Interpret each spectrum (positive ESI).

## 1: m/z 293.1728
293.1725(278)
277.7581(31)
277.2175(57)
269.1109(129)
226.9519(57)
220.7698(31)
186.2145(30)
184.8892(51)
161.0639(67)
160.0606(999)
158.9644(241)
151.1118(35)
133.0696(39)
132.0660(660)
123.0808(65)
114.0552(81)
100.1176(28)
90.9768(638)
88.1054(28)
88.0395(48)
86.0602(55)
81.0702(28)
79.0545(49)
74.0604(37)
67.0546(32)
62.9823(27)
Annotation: Ion formula C15H26NaO4+; adduct and structure open. This ion alone may not settle the call. Some main peaks are unassigned, so the spectrum may be mixed. Retention time: 4.2 min.

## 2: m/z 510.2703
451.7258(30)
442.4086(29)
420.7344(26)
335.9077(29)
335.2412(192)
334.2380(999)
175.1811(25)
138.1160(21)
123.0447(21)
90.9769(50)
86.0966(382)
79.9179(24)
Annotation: Losses from the precursor: C6H8O6 to 334.2380. Best ion formula, uncertain: C26H40NO9+. This ion alone may not settle the call. Retention time: 4.2 min.

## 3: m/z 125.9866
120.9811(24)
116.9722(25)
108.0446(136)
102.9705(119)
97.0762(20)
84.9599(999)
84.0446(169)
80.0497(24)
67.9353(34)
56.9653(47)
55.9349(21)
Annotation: Probably not a sample metabolite as such: calcium adduct ion, CaC3H4NO2+. Retention time: 4.2 min.

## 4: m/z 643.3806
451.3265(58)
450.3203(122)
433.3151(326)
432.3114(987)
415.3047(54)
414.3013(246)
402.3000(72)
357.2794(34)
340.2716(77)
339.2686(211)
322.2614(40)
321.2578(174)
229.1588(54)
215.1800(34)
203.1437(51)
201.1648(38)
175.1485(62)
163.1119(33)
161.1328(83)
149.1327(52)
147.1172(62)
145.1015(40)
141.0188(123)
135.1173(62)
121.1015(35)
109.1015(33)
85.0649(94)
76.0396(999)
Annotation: Fragment formulas: 432.3114 C26H42NO4+, 414.3013 C26H40NO3+, 76.0396 C2H6NO2+. Tentatively Glycochenodeoxycholic acid 3-glucuronide, CC(CCC(=O)NCC(=O)O)C1CCC2C3C(O)CC4CC(OC5OC(C(=O)O)C(O)C(O)C5O)CCC4(C)C3CCC12C or a related isomer (C32H51NO11, [M+NH4]+). Class: Steroids and steroid derivatives. Retention time: 4.2 min.
Candidates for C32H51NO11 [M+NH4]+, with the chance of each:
Glycochenodeoxycholic acid 3-glucuronide, CC(CCC(=O)NCC(=O)O)C1CCC2C3C(O)CC4CC(OC5OC(C(=O)O)C(O)C(O)C5O)CCC4(C)C3CCC12C: 33%
not listed: 67%

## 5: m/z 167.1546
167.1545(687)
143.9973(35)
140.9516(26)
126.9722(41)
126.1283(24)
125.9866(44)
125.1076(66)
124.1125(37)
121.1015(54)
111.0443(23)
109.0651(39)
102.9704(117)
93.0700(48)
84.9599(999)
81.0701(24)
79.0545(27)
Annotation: Best ion formula, uncertain: C10H19N2+. This spectrum alone may not be enough to confirm it. Some main peaks are unassigned, so the spectrum may be mixed. Retention time: 4.3 min.

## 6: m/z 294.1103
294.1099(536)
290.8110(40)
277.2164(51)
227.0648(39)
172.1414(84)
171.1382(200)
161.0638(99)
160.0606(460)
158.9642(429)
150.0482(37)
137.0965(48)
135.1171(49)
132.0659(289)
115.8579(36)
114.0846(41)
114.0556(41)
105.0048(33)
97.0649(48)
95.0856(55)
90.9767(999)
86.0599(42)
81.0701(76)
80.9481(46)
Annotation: Ion formula C16H17NNaO3+; adduct and structure open. This ion alone may not settle the call. Some main peaks are unassigned, so the spectrum may be mixed. Retention time: 4.3 min.

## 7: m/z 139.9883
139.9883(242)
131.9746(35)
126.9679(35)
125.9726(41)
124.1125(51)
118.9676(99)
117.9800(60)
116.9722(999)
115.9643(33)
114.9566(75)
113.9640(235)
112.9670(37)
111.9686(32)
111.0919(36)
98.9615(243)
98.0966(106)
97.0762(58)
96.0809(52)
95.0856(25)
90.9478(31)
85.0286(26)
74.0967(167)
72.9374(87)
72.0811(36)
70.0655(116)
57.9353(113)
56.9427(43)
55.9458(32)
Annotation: Likely inorganic or metal-containing ion. Retention time: 4.3 min.

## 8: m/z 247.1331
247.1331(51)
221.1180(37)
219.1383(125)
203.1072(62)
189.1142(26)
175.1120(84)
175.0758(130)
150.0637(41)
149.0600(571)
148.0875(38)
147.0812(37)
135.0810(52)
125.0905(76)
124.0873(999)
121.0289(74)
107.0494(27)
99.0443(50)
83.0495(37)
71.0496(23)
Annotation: Losses from the precursor: CO to 219.1383. Ion formula C15H19O3+; adduct and structure open. This ion alone may not settle the call. Retention time: 4.3 min.

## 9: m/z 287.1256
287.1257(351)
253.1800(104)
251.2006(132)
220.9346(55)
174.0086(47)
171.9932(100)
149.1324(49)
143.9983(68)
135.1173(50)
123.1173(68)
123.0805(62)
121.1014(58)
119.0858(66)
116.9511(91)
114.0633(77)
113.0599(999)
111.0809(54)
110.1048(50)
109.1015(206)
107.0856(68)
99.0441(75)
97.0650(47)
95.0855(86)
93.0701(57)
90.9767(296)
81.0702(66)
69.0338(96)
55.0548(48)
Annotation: [M+Na]+ of C15H20O4; best candidate, uncertain: 5-(4-ethoxyphenyl)-3,3-dimethyl-5-oxopentanoic acid, CCOc1ccc(C(=O)CC(C)(C)CC(=O)O)cc1. Class: Organooxygen compounds. This ion alone may not settle the call. Retention time: 4.3 min.

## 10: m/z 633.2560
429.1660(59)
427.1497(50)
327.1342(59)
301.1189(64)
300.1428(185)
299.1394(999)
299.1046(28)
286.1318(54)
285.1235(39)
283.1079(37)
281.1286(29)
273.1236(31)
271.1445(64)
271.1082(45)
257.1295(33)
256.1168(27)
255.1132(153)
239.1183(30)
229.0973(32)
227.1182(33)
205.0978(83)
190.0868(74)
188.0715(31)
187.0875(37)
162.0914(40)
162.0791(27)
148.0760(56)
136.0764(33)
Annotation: Fragment formulas: 299.1394 C17H19N2O3+, 255.1132 C15H15N2O2+. Best ion formula, uncertain: C33H37N4O9+. Retention time: 4.3 min.

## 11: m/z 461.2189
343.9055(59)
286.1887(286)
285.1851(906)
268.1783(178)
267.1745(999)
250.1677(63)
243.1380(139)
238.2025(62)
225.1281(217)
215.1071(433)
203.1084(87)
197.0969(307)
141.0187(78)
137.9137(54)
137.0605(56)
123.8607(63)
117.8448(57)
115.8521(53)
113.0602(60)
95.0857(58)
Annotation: Fragments: 285.1851 C19H25O2+, 267.1745 C19H23O+, 243.1380 C16H19O2+, 225.1281 C16H17O+, 215.1071 C14H15O2+, 197.0969 C14H13O+. C25H33O8+; most likely C25H32O8 as [M+H]+. No structure assigned. Retention time: 4.3 min.

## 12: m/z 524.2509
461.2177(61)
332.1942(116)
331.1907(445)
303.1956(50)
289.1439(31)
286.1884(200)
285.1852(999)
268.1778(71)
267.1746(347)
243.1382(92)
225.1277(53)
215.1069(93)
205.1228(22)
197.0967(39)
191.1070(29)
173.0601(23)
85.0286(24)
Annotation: Fragment formulas: 331.1907 C20H27O4+, 285.1852 C19H25O2+. C26H38NO10+; most likely C26H34O10 as [M+NH4]+. No structure assigned. Class: Prenol lipids. Retention time: 4.3 min.

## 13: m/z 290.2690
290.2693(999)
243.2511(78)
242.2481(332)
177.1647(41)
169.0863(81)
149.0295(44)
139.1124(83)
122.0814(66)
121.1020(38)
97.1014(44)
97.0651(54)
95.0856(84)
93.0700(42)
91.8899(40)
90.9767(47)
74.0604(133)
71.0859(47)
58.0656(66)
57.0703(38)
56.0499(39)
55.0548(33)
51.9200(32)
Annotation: Best ion formula, uncertain: C16H36NO3+. Retention time: 4.3 min.
Candidates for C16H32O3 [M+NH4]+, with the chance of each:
16-hydroxypalmitic acid, O=C(O)CCCCCCCCCCCCCCCO: 14%
hydroxyhexadecanoate, CCCCCCCCCCCCCCC(O)C(=O)O: 4%
not listed: 82%

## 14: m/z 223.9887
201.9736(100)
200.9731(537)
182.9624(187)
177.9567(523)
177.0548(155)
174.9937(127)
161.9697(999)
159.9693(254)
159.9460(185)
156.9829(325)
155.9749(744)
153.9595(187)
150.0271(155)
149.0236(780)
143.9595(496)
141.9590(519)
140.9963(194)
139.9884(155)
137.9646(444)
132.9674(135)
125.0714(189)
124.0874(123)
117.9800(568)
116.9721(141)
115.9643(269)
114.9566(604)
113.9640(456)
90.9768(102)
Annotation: Likely inorganic or metal-containing ion. Retention time: 4.4 min.

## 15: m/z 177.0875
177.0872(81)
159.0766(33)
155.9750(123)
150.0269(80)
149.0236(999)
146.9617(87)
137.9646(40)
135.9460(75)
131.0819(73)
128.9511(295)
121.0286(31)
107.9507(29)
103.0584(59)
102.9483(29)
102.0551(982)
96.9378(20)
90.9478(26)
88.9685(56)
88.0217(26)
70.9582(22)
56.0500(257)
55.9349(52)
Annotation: Losses from the precursor: C2H5NO2 to 102.0551. Peaks explained: 131.0819 C5H11N2O2+, 102.0551 C4H8NO2+, 56.0500 C3H6N+. Ion formula C6H13N2O4+; adduct and structure open. Some main peaks are unassigned, so the spectrum may be mixed. Retention time: 4.4 min.

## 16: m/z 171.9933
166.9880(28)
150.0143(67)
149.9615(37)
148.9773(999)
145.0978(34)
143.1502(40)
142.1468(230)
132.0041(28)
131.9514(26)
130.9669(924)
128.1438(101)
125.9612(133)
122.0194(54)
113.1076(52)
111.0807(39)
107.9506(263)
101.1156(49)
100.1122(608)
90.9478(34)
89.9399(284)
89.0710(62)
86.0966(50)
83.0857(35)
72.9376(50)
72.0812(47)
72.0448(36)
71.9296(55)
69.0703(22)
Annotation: Likely inorganic or metal-containing ion. Retention time: 4.4 min.

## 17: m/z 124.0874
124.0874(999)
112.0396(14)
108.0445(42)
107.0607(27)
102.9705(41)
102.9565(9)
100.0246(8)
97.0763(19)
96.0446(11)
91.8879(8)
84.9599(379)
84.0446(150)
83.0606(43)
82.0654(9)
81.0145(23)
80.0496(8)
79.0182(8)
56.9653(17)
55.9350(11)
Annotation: Best ion formula, uncertain: C6H10N3+. This spectrum alone may not be enough to confirm it. Retention time: 4.4 min.

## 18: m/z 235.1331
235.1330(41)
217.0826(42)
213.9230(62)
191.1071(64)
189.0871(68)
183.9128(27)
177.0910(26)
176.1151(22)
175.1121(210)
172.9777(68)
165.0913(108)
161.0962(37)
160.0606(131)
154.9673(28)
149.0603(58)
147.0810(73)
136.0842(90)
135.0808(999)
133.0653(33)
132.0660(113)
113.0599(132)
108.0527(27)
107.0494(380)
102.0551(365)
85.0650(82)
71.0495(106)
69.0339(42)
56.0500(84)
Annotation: Losses from the precursor: C2H4O2 to 175.1121. Fragments: 135.0808 C9H11O+, 107.0494 C7H7O+. C14H19O3+; most likely C14H18O3 as [M+H]+. No structure assigned. Retention time: 4.4 min.

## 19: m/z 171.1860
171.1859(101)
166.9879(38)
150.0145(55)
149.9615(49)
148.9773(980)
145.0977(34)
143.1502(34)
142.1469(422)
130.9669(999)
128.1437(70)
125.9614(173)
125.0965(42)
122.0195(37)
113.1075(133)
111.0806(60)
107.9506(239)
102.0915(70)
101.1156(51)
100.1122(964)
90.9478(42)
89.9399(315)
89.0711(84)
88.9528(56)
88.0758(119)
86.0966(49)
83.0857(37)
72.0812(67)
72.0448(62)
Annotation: Ion formula C10H23N2+; adduct and structure open. A better scan would help confirm this. Some main peaks are unassigned, so the spectrum may be mixed. Retention time: 4.4 min.

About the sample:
Organism: Homo sapiens
Instrument: Q Exactive
Study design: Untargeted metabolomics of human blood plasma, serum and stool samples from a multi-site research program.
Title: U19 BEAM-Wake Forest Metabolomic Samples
